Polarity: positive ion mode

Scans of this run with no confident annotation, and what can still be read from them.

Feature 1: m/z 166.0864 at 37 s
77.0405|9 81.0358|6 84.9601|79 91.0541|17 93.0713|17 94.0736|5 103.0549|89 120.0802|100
Likely Phenylalanine, NC(Cc1ccccc1)C(=O)O (C9H11NO2, [M+H]+). Estimated probability 0.88.
Chance of each structure for C9H11NO2 [M+H]+: 0.88 Phenylalanine, NC(Cc1ccccc1)C(=O)O; 0.12 not listed
Peak formulas, by exact mass: 91.0541 = C7H7+ benzyl/tropylium; 103.0549 = C8H7+ loss of CH5NO2; 120.0802 = C8H10N+ phenylalanine immonium

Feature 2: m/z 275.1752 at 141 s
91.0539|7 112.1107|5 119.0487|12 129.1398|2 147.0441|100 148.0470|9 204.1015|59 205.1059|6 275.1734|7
Likely O=C(C=Cc1ccc(O)cc1)NCCCN1CCCC1 (C16H22N2O2, [M+H]+). Estimated probability 0.74.
Chance of each structure for C16H22N2O2 [M+H]+: 0.74 O=C(C=Cc1ccc(O)cc1)NCCCN1CCCC1; 0.26 not listed
Peak formulas, by exact mass: 91.0539 = C7H7+ benzyl/tropylium; 119.0487 = C8H7O+ (piece *C=Cc1ccc(O)cc1); 147.0441 = C9H7O2+ coumaroyl acylium; 204.1015 = C12H14NO2+ (piece *CCCNC(=O)C=Cc1ccc(O)cc1); 275.1734 = precursor

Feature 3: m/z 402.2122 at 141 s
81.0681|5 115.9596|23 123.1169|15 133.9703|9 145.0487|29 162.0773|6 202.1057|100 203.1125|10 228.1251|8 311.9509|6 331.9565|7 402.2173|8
Low-mass fragments fit 162.0773 C7H8N5+, 123.1169 C9H15+. No confident formula. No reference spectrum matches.

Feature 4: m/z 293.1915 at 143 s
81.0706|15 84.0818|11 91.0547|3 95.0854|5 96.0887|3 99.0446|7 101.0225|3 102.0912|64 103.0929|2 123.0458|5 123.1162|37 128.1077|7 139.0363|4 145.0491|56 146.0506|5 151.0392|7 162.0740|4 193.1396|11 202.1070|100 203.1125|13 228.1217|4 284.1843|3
Low-mass fragments fit 128.1077 C7H14NO+, 81.0706 C6H9+. No confident formula. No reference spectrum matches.

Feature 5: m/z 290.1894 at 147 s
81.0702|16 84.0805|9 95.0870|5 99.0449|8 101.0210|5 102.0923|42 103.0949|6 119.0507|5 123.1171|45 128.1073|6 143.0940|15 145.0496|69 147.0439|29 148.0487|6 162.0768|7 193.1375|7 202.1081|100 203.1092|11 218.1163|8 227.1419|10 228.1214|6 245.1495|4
Low-mass fragments fit 128.1073 C7H14NO+, 123.1171 C9H15+, 84.0805 C5H10N+, 81.0702 C6H9+. No confident formula. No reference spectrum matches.

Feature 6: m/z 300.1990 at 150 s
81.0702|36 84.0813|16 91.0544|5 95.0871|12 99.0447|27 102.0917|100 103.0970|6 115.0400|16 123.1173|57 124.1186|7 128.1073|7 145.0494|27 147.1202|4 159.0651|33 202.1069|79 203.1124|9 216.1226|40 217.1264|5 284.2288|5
Probably not a sample metabolite as such: magnesium adduct ion, MgC12H31NO4Na+. Estimated probability 0.56.

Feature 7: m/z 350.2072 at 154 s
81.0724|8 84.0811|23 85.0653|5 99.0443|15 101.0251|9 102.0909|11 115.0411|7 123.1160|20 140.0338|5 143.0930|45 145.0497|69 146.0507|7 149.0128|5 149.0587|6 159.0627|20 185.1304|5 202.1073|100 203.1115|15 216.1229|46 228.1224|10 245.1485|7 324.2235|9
Low-mass fragments fit 145.0497 C6H9O4+, 143.0930 C5H11N4O+, 140.0338 C6H6NO3+, 99.0443 C5H7O2+, 85.0653 C5H9O+, 84.0811 C5H10N+. Often a marker: 84.0811 (lysine or pipecolate immonium); isomers are possible. Tentative formulas, best first: C18H28N3O4+ (score 0.22, explains 60%). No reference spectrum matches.

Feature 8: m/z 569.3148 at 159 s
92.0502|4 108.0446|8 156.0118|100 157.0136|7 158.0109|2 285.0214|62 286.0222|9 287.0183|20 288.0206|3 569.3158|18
Ion formula probably C24H50NaO13+. This ion alone may not settle the call. Some main peaks are unassigned, so the spectrum may be mixed.

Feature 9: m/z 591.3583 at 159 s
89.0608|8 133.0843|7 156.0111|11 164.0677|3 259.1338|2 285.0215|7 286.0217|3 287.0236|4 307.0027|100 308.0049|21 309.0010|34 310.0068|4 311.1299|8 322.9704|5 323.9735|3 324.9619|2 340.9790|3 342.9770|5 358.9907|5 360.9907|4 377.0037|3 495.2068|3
The ion is C26H55O14+. This scan alone may not settle the call.

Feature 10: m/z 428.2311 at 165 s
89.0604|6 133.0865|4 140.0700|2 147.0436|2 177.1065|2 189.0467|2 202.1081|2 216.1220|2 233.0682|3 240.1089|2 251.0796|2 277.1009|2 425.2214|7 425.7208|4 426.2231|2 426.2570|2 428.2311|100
Low-mass fragments fit 133.0865 C6H13O3+, 89.0604 C4H9O2+. Often a marker: 133.0865 (polyethylene glycol unit), 89.0604 (polyethylene glycol unit); isomers are possible. No confident formula. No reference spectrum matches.

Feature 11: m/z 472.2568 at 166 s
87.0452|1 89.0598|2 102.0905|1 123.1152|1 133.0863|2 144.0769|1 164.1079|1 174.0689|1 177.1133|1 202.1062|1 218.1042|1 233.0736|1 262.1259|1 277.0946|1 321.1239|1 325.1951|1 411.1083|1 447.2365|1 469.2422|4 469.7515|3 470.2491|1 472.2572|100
Low-mass fragments fit 144.0769 C5H10N3O2+, 133.0863 C6H13O3+, 89.0598 C4H9O2+. Often a marker: 133.0863 (polyethylene glycol unit), 89.0598 (polyethylene glycol unit); isomers are possible. No confident formula. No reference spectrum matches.

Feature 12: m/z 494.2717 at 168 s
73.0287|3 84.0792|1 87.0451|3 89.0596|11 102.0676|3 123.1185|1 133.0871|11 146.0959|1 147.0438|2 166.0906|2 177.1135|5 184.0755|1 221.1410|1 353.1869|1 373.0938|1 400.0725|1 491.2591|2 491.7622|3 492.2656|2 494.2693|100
Low-mass fragments fit 146.0959 C10H12N+, 89.0596 C4H9O2+, 73.0287 C3H5O2+. Often a marker: 89.0596 (polyethylene glycol unit); isomers are possible. No confident formula. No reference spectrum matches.

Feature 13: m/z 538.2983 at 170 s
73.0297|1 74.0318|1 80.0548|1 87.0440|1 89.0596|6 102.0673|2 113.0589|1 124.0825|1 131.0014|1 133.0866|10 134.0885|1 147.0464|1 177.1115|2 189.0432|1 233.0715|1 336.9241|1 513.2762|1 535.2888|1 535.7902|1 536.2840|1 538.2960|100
Low-mass fragments fit 133.0866 C6H13O3+, 89.0596 C4H9O2+, 87.0440 C4H7O2+. Often a marker: 133.0866 (polyethylene glycol unit), 89.0596 (polyethylene glycol unit); isomers are possible. No confident formula. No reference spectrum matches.

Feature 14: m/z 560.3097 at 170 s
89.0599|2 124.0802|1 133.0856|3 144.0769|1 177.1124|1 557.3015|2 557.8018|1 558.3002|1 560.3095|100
Low-mass fragments fit 144.0769 C5H10N3O2+, 89.0599 C4H9O2+. Often a marker: 89.0599 (polyethylene glycol unit); isomers are possible. No confident formula. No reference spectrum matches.

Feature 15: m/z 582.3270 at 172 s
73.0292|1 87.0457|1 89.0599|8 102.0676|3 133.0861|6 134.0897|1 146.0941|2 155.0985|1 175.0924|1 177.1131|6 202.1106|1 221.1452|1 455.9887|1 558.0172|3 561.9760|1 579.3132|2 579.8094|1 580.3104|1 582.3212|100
Low-mass fragments fit 133.0861 C6H13O3+, 89.0599 C4H9O2+. Often a marker: 133.0861 (polyethylene glycol unit), 89.0599 (polyethylene glycol unit); isomers are possible. No confident formula. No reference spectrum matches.

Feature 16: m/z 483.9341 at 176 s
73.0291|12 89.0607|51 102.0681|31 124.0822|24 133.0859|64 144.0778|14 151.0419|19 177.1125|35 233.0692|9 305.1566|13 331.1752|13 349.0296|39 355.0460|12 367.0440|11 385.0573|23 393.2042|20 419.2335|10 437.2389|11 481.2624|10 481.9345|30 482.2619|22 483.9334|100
Low-mass fragments fit 133.0859 C6H13O3+, 73.0291 C3H5O2+. Often a marker: 133.0859 (polyethylene glycol unit); isomers are possible. No confident formula. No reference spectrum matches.

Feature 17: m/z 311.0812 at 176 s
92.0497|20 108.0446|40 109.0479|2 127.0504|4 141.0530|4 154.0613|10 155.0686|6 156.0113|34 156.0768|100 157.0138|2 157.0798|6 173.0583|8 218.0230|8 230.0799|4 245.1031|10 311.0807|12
Likely Sulfadimethoxine, COc1cc(NS(=O)(=O)c2ccc(N)cc2)nc(OC)n1 (C12H14N4O4S, [M+H]+). Class: Benzene and substituted derivatives. Estimated probability 0.79.
Chance of each structure for C12H14N4O4S [M+H]+: 0.79 Sulfadimethoxine, COc1cc(NS(=O)(=O)c2ccc(N)cc2)nc(OC)n1; 0.09 sulphamoprine, COc1cc(OC)nc(NS(=O)(=O)c2ccc(N)cc2)n1; 0.05 Sulfadoxine, COc1ncnc(NS(=O)(=O)c2ccc(N)cc2)c1OC; 0.07 not listed
Peak formulas, by exact mass: 92.0497 = C6H6N+ (piece *c1ccc(N)cc1); 108.0446 = C6H6NO+; 127.0504 = C5H7N2O2+; 154.0613 = C6H8N3O2+ (piece *Nc1cc(OC)nc(OC)n1); 156.0113 = C6H6NO2S+ (piece *S(=O)(=O)c1ccc(N)cc1); 156.0768 = C6H10N3O2+ (piece *Nc1cc(OC)nc(OC)n1); 218.0230 = C6H8N3O4S+ (piece *S(=O)(=O)Nc1cc(OC)nc(OC)n1); 245.1031 = C12H13N4O2+ loss of H2O2S; 311.0807 = precursor

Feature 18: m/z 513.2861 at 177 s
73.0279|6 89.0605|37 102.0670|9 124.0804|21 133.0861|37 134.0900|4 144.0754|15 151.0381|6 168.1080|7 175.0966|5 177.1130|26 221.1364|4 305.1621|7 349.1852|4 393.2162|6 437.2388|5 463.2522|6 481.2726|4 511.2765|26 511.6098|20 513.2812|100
Low-mass fragments fit 133.0861 C6H13O3+, 89.0605 C4H9O2+, 73.0279 C3H5O2+. Often a marker: 133.0861 (polyethylene glycol unit), 89.0605 (polyethylene glycol unit); isomers are possible. No confident formula. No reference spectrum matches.

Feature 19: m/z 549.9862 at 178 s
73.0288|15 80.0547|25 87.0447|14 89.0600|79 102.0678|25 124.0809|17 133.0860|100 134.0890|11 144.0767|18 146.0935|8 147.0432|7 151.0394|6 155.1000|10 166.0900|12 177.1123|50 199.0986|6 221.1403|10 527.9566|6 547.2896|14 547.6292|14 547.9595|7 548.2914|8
Low-mass fragments fit 144.0767 C5H10N3O2+, 133.0860 C6H13O3+, 89.0600 C4H9O2+, 87.0447 C4H7O2+, 73.0288 C3H5O2+. Often a marker: 133.0860 (polyethylene glycol unit), 89.0600 (polyethylene glycol unit); isomers are possible. No confident formula. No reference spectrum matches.

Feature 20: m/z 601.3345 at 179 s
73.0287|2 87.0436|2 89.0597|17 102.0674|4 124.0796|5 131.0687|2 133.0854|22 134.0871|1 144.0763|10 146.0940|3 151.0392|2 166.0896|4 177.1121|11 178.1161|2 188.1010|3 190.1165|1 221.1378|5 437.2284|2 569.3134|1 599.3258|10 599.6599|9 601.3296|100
Low-mass fragments fit 144.0763 C5H10N3O2+, 89.0597 C4H9O2+, 87.0436 C4H7O2+, 73.0287 C3H5O2+. Often a marker: 89.0597 (polyethylene glycol unit); isomers are possible. No confident formula. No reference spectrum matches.

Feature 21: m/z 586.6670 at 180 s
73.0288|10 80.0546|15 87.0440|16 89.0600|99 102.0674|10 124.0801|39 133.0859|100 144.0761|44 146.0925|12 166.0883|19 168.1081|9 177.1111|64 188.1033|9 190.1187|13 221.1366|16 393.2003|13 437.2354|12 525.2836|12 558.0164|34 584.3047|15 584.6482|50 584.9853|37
Low-mass fragments fit 146.0925 C5H12N3O2+, 133.0859 C6H13O3+, 89.0600 C4H9O2+, 87.0440 C4H7O2+, 73.0288 C3H5O2+. Often a marker: 133.0859 (polyethylene glycol unit), 89.0600 (polyethylene glycol unit); isomers are possible. No confident formula. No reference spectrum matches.

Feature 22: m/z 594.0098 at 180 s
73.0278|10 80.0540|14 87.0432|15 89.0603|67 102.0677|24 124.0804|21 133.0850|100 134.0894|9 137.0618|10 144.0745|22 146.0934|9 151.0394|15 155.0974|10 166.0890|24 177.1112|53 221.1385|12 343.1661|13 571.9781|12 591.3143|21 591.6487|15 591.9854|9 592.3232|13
Low-mass fragments fit 89.0603 C4H9O2+, 73.0278 C3H5O2+. Often a marker: 89.0603 (polyethylene glycol unit); isomers are possible. No confident formula. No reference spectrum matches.
